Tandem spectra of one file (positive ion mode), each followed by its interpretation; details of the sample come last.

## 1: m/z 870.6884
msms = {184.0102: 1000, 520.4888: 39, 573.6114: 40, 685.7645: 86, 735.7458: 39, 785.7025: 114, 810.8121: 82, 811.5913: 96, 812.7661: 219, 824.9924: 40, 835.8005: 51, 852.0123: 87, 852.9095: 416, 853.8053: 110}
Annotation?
Best ion formula, uncertain: C50H97NO8P+. Eluted at 4734 s.

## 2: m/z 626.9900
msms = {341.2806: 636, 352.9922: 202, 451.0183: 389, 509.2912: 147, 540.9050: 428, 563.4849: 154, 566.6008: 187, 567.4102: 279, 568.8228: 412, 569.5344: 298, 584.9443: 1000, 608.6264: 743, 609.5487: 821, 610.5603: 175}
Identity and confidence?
Reads as inorganic or metal-containing ion. This scan alone may not settle the call. Eluted at 4745 s.

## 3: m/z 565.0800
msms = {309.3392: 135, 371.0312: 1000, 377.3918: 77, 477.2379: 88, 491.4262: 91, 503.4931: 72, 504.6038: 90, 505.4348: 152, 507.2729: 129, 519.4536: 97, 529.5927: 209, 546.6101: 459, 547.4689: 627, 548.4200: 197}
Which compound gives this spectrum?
Best ion formula, uncertain: C16H27N2O16P2+. This scan alone may not settle the call. Eluted at 4749 s.

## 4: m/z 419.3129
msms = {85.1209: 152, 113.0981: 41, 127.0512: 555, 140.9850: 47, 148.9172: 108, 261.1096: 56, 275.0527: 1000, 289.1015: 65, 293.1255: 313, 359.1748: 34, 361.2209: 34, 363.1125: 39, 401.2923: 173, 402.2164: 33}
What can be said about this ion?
Best ion formula, uncertain: C26H43O4+. This scan alone may not settle the call. Much of the strong signal is not assigned to this ion. Eluted at 4753 s.

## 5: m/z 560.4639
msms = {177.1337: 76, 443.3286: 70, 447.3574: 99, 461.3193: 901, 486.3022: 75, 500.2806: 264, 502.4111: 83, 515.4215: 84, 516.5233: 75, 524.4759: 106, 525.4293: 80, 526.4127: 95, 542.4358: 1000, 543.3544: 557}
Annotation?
The ion is C35H62NO4+. This scan alone may not settle the call. Eluted at 4756 s.

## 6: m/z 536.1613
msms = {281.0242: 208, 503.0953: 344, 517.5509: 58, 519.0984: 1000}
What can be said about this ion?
Reads as siloxane background ion. This scan alone may not settle the call. Eluted at 4759 s.

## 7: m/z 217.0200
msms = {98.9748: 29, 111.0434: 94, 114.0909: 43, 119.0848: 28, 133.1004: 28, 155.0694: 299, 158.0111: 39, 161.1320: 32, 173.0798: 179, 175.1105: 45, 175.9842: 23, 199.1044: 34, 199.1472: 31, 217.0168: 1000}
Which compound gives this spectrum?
No annotation. Eluted at 4765 s.

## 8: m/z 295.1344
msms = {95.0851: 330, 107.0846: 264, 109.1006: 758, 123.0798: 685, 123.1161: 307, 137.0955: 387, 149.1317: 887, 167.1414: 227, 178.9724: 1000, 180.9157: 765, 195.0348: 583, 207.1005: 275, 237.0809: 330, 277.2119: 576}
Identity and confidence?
By mass alone: 149.1317 C11H17+, 137.0955 C9H13O+, 123.1161 C9H15+, 123.0798 C8H11O+, 109.1006 C8H13+, 107.0846 C8H11+, 95.0851 C7H11+. Eluted at 4772 s.

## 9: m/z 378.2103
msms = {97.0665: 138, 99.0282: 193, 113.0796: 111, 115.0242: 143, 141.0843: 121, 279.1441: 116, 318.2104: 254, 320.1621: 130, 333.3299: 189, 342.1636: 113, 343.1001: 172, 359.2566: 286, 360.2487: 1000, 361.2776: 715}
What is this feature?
No confident match or formula. Eluted at 4780 s.

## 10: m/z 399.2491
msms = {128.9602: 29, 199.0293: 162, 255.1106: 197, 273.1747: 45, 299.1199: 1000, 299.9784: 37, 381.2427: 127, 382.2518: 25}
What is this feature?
The ion is C18H40O7P+. This scan alone may not settle the call. Much of the strong signal is not assigned to this ion. Eluted at 4781 s.

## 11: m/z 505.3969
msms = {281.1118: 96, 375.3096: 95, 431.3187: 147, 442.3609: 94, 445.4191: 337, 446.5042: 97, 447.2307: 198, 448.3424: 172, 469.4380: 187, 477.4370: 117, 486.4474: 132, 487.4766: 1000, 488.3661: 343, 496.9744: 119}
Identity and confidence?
Best ion formula, uncertain: C30H53N2O4+. This scan alone may not settle the call. Eluted at 4783 s.

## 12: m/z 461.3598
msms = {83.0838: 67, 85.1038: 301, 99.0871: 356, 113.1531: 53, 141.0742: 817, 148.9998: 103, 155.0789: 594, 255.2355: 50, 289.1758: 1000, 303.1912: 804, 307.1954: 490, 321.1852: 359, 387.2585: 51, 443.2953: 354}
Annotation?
The ion is C29H49O4+. This scan alone may not settle the call. Much of the strong signal is not assigned to this ion. Eluted at 4784 s.

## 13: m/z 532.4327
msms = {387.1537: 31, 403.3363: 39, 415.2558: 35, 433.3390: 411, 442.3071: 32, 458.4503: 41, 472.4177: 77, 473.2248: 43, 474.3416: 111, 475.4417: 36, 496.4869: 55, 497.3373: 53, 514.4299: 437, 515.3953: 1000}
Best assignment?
Best ion formula, uncertain: C33H58NO4+. Eluted at 4792 s.

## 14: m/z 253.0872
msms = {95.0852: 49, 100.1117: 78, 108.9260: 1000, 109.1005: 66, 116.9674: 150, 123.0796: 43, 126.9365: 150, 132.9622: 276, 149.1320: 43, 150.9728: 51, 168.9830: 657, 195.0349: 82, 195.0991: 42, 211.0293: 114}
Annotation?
By mass alone: 109.1005 C8H13+. Eluted at 4799 s.

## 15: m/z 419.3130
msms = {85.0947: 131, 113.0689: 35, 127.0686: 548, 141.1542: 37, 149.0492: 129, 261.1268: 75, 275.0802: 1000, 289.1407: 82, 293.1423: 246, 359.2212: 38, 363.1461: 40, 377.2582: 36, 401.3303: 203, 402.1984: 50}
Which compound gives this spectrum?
The ion is C26H43O4+. This scan alone may not settle the call. Much of the strong signal is not assigned to this ion. Eluted at 4814 s.

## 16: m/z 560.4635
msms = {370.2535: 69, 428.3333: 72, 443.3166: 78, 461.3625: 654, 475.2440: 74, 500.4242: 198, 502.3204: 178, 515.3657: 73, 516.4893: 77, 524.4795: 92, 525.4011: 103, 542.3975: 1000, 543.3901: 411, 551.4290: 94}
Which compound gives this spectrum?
Best ion formula, uncertain: C35H62NO4+. This scan alone may not settle the call. Eluted at 4817 s.

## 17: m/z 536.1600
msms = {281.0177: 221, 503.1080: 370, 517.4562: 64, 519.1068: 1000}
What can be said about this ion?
Reads as siloxane background ion. This scan alone may not settle the call. Eluted at 4819 s.

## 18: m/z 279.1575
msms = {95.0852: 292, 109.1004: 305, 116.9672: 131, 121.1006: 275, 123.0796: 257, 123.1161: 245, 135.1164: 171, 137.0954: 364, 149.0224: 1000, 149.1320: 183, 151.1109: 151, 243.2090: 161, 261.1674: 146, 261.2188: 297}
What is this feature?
Ion C16H23O4+, likely [M+H]+ of C16H22O4; structure open. Eluted at 4820 s.
Peak formulas, by exact mass: 95.0852 C7H11+ (C9H12O4 lost); 109.1004 C8H13+ (C8H10O4 lost); 121.1006 C9H13+ (C7H10O4 lost); 123.0796 C8H11O+ (C8H12O3 lost); 123.1161 C9H15+ (C7H8O4 lost); 135.1164 C10H15+ (C6H8O4 lost); 137.0954 C9H13O+ (C7H10O3 lost); 149.0224 C8H5O3+ (C8H18O lost); 149.1320 C11H17+ (C5H6O4 lost); 151.1109 C10H15O+ (C6H8O3 lost)
Structure candidates for C16H22O4 [M+H]+, most likely first: Dibutyl phthalate, CCCCOC(=O)c1ccccc1C(=O)OCCCC, p=20%; Diisobutyl phthalate, CC(C)COC(=O)c1ccccc1C(=O)OCC(C)C, p=10%; MEHP, CCCCC(CC)COC(=O)c1ccccc1C(=O)O, p=7%; Octyl hydrogen phthalate, CCCCCCCCOC(=O)c1ccccc1C(=O)O, p=6%; not listed, p=57%

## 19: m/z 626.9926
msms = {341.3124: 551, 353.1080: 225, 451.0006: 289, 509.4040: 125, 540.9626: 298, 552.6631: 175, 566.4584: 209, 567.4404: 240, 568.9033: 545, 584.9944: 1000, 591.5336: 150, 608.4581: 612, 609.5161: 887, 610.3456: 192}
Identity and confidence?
Reads as inorganic or metal-containing ion. This scan alone may not settle the call. Eluted at 4822 s.

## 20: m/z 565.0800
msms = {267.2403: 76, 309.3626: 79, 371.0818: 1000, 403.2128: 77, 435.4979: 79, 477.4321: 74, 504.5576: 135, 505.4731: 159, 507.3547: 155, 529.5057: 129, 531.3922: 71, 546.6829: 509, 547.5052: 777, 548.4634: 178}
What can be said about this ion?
Tentatively dTDP-D-glucose, Cc1cn(C2CC(O)C(COP(=O)(O)OP(=O)(O)OC3OC(CO)C(O)C(O)C3O)O2)c(=O)[nH]c1=O or a related isomer (C16H26N2O16P2, [M+H]+). Eluted at 4825 s.

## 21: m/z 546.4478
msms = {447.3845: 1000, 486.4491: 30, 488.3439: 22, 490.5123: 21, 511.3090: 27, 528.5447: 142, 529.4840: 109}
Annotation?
Formula candidates: C34H60NO4+ (score 0.13, explains 38%). Eluted at 4829 s.

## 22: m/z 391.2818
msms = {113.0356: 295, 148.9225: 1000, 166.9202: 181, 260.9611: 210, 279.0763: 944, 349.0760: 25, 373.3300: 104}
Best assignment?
Best ion formula, uncertain: C24H39O4+. This scan alone may not settle the call. Much of the strong signal is not assigned to this ion. Eluted at 4830 s.

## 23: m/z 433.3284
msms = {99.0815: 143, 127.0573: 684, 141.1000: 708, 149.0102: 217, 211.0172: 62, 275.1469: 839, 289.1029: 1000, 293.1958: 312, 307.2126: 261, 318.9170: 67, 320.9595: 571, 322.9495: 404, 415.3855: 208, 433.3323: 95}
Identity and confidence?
Best ion formula, uncertain: C27H45O4+. Another ion of the same compound would help confirm this. Much of the strong signal is not assigned to this ion. Eluted at 4831 s.

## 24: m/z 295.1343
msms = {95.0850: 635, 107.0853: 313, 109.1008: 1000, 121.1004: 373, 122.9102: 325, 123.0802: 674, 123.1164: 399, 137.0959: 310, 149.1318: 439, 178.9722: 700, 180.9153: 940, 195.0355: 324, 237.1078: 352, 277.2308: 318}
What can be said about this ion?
By mass alone: 149.1318 C11H17+, 137.0959 C9H13O+, 123.1164 C9H15+, 123.0802 C8H11O+, 121.1004 C9H13+, 109.1008 C8H13+, 107.0853 C8H11+, 95.0850 C7H11+. Eluted at 4831 s.

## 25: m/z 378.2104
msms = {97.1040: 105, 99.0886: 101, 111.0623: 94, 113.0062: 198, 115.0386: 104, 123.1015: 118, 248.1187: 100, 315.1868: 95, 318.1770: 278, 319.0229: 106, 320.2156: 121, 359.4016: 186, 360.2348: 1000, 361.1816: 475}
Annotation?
By mass alone: 115.0386 C5H7O3+. Eluted at 4844 s.

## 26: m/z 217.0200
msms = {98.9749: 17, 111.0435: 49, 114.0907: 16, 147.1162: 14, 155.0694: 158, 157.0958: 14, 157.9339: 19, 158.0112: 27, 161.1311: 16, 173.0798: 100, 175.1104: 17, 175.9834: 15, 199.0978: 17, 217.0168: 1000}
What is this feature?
Unassigned. Eluted at 4845 s.

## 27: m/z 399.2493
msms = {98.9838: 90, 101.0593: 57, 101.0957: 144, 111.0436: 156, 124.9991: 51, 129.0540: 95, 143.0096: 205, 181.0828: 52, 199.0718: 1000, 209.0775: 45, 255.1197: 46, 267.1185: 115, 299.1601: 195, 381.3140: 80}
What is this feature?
[M+H]+ of C18H39O7P; probably Tri(butoxyethyl)phosphate, CCCCOCCOP(=O)(OCCOCCCC)OCCOCCCC or a near isomer. Eluted at 4846 s.
Peak formulas, by exact mass: 98.9838 H4O4P+; 101.0593 C5H9O2+; 101.0957 C6H13O+; 111.0436 C6H7O2+; 124.9991 C2H6O4P+; 129.0540 C6H9O3+; 143.0096 C2H8O5P+; 199.0718 C6H16O5P+; 299.1601 C12H28O6P+ (C6H12O lost)
Structure candidates for C18H39O7P [M+H]+, most likely first: Tri(butoxyethyl)phosphate, CCCCOCCOP(=O)(OCCOCCCC)OCCOCCCC, p=44%; not listed, p=56%

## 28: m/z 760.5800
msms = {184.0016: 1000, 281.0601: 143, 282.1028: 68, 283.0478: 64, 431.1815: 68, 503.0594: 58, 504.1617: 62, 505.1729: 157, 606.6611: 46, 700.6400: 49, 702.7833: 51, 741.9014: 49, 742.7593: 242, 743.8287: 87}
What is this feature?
The ion is C42H83NO8P+. Eluted at 4849 s.

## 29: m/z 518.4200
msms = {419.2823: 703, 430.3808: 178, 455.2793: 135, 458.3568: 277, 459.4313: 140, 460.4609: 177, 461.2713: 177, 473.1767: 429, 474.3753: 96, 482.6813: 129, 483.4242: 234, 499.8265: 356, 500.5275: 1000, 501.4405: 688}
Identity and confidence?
Best ion formula, uncertain: C32H56NO4+. This scan alone may not settle the call. Much of the strong signal is not assigned to this ion. Eluted at 4850 s.

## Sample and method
Organism or sample type: Mus musculus
Instrument: LTQ Orbitrap Velos
Sample metadata: material: lung; time: 2 days; method: lipidomics LC-MS/MS positive mode, LTQ Orbitrap Velos
Title: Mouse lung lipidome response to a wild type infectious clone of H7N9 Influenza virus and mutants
